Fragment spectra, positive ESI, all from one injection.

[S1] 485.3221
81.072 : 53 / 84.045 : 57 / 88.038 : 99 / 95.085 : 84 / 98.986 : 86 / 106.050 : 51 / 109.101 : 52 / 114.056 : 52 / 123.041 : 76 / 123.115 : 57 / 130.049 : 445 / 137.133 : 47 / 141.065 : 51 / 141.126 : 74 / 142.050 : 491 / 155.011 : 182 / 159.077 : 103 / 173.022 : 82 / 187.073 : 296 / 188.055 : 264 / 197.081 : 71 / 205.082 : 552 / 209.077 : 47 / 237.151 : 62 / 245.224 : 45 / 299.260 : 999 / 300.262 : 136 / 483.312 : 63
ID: Tentative composition C30H45O5+. This scan alone may not settle the call. Much of the strong signal is not assigned to this ion. RT = 363 s

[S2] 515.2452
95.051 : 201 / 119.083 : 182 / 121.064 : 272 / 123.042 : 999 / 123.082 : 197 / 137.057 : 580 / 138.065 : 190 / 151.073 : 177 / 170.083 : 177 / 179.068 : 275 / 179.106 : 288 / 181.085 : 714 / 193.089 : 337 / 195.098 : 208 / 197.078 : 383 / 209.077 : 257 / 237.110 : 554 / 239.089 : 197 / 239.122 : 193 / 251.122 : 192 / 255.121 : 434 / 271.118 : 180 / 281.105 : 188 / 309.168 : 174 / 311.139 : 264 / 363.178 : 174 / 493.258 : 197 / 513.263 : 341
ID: Tentative composition C21H35N6O9+. The call may need more than this one scan. (p = 0.66). RT = 482 s.
Peaks: 95.051 C6H7O+ | 123.082 C8H11O+ | 179.106 C11H15O2+ | 311.139 C18H19N2O3+

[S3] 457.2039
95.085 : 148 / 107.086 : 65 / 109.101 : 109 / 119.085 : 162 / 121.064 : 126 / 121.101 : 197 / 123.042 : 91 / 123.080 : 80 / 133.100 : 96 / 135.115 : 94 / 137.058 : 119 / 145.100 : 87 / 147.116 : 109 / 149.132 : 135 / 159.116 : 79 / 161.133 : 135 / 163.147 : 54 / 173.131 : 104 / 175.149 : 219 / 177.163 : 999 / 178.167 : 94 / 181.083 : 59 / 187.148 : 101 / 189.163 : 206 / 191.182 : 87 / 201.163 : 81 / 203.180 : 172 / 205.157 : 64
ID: By mass alone: 161.133 C12H17+, 121.101 C9H13+, 109.101 C8H13+, 107.086 C8H11+. Tentative formulas, best first: C20H34NaO10+ (score 0.19, explains 92%). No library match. RT = 338 s

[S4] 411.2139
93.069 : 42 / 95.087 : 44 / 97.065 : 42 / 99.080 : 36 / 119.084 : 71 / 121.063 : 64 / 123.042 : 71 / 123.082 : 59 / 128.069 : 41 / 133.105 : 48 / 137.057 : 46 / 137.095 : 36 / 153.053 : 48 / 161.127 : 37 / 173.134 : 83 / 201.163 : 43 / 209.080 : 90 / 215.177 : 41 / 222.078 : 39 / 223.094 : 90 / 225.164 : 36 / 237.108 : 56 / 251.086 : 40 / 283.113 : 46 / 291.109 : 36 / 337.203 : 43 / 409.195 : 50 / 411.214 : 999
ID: Tentative composition C23H32NaO5+. (p = 0.61). RT = 403 s.
Candidates for C23H32O5 [M+Na]+, with the chance of each: CC(=O)OCC(=O)C1CCC2C3CCC4=CC(=O)CCC4(C)C3C(O)CC12C 0.31 | something else 0.69
Peaks: 93.069 C7H9+ | 95.087 C7H11+ | 97.065 C6H9O+ | 99.080 C6H11O+ | 121.063 C6H10NaO+ | 137.095 C7H14NaO+ | 153.053 C6H10NaO3+ | 173.134 C13H17+ | 223.094 C10H16NaO4+ (loss of C13H16O) | 225.164 C17H21+ (loss of C6H11NaO5) | 337.203 C19H29O5+ (loss of C4H3Na) | 411.214 precursor

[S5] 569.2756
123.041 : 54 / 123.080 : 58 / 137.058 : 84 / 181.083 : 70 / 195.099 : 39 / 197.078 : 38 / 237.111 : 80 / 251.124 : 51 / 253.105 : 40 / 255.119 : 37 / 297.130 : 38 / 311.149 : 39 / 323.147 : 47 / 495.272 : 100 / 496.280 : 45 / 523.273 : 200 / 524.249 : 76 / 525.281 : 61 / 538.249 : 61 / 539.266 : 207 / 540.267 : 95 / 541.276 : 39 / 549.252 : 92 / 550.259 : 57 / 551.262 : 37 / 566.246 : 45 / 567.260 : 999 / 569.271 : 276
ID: Tentative composition C33H37N4O5+. RT = 466 s

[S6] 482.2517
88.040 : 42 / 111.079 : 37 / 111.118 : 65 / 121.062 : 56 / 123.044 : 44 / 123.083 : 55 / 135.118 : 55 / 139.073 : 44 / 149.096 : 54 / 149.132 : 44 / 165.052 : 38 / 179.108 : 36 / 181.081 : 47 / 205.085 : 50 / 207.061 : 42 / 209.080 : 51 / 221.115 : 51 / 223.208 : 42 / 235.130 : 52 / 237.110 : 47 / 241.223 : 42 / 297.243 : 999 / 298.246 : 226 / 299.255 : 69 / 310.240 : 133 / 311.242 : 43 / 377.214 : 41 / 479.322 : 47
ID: By mass alone: 135.118 C10H15+, 111.118 C8H15+. Formula: undetermined. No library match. RT = 353 s

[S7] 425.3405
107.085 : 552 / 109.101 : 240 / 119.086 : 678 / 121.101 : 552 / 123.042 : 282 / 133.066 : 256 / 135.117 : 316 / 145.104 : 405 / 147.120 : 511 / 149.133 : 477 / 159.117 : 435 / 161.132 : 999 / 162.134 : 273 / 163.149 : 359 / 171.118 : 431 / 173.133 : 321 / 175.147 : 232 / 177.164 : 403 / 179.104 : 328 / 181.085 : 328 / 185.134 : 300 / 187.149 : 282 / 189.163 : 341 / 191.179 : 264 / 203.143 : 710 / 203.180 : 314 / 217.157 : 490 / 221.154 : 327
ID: Ion formula C29H45O2+; adduct and structure open. This scan alone may not settle the call. (p = 0.92). RT = 392 s.
Peaks: 107.085 C8H11+ | 109.101 C8H13+ | 119.086 C9H11+ | 121.101 C9H13+ | 133.066 C9H9O+ | 135.117 C10H15+ | 149.133 C11H17+ | 159.117 C12H15+ | 161.132 C12H17+ | 163.149 C12H19+ | 171.118 C13H15+ | 173.133 C13H17+ | 175.147 C13H19+ | 177.164 C13H21+ | 185.134 C14H17+ | 187.149 C14H19+ | 189.163 C14H21+ | 191.179 C14H23+ | 203.143 C14H19O+ | 203.180 C15H23+ | 221.154 C14H21O2+

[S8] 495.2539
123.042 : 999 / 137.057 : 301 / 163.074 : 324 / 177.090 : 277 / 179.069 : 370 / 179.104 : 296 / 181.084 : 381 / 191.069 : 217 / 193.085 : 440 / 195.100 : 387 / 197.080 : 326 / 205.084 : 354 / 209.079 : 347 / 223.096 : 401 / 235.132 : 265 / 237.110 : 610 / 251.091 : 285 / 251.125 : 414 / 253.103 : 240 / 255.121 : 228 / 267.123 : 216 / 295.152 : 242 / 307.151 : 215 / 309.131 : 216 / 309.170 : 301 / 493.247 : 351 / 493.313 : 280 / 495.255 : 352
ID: Tentative formulas, best first: C24H40NaO9+ (score 0.10, explains 91%). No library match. RT = 710 s

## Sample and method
Organism: Ceratotherium simum simum
Instrument: maXis
Preparation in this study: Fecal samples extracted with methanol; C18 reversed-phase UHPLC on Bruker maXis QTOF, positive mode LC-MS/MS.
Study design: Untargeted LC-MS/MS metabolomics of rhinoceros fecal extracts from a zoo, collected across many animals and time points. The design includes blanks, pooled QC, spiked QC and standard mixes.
Run details: material: feces; extract: methanol; method: C18 UHPLC, Bruker maXis QTOF, positive mode
Study: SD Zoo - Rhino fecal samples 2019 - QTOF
Tags: rhino, transition, fecal metabolome
